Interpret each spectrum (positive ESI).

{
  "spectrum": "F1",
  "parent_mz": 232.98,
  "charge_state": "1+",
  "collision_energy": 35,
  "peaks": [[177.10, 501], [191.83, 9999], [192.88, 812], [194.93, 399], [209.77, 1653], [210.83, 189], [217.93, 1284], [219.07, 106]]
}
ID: Likely inorganic or metal-containing ion. Retention time: 16.6 min.

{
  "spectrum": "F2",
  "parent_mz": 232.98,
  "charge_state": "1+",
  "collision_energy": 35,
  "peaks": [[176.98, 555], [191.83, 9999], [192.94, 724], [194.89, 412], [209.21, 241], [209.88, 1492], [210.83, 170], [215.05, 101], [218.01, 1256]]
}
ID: Likely inorganic or metal-containing ion. This scan alone may not settle the call. Retention time: 15.8 min.

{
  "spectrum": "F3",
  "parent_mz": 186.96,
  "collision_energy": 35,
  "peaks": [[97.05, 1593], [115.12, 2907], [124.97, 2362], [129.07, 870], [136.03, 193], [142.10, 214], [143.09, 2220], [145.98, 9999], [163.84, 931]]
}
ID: Likely inorganic or metal-containing ion. This scan alone may not settle the call. Retention time: 15.8 min.

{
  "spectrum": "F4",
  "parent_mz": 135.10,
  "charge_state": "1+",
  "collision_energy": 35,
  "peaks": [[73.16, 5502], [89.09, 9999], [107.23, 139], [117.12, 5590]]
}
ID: Ion formula probably C6H15O3+. Retention time: 17.4 min.

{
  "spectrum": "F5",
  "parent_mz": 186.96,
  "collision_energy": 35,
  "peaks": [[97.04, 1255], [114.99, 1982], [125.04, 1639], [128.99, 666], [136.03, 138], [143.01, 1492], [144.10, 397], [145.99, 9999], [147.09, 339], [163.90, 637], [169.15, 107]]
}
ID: Likely inorganic or metal-containing ion. This scan alone may not settle the call. Retention time: 17.4 min.

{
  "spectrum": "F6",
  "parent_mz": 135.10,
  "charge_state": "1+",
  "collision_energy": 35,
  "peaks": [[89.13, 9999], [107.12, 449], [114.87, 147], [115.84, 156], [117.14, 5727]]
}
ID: Ion formula probably C6H15O3+. This scan alone may not settle the call. Retention time: 17.5 min.

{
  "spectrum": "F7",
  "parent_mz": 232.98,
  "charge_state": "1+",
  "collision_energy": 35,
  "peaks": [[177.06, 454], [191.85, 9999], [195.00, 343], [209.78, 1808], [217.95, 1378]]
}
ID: Likely inorganic or metal-containing ion. Retention time: 17.4 min.

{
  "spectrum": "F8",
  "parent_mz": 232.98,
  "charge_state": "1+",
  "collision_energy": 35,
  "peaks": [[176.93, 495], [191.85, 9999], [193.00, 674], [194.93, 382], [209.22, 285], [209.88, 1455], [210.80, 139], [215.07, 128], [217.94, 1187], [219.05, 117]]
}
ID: Likely inorganic or metal-containing ion. This scan alone may not settle the call. Retention time: 16.2 min.

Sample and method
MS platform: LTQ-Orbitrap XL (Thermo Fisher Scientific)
Sample metadata: a blank or control run
Data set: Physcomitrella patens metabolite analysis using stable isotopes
